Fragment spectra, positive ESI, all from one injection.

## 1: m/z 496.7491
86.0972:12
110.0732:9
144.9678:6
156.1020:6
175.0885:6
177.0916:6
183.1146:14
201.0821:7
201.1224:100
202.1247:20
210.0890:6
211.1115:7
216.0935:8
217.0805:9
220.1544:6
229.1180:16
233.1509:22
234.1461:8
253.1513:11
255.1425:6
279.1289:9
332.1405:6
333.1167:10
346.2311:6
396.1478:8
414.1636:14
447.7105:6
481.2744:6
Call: By mass alone: 86.0972 C5H12N+. Elutes at 2.7 min.

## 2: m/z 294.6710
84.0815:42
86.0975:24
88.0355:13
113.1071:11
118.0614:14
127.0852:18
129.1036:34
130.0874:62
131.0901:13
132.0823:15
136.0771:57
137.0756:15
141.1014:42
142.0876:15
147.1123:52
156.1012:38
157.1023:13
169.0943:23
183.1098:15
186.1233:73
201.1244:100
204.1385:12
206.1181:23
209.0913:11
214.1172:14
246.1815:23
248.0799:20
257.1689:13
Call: By mass alone: 86.0975 C5H12N+, 84.0815 C5H10N+. Possible markers: 86.0975 (leucine or isoleucine immonium), 84.0815 (lysine or pipecolate immonium). Elutes at 2.6 min.

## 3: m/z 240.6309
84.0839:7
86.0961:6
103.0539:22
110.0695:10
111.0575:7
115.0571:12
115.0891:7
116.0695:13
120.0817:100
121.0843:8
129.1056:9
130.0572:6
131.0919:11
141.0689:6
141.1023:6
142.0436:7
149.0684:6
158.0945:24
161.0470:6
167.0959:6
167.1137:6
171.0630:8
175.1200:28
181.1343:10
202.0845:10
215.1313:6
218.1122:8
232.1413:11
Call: No annotation. Elutes at 2.5 min.

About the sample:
Organism or sample type: Mus musculus
Mass spectrometer: maXis
Preparation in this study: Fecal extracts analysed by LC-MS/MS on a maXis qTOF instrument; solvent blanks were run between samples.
Time: before antibiotics
Treatment: antibiotics (ampicillin, vancomycin, neomycin, metronidazole) and bile acid gavage
Material: feces
Method: maXis qTOF, LC-MS/MS
Study: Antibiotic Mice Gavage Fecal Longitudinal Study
Keywords: Bile Acids, Gavage Mice, Fecal Longitudinal
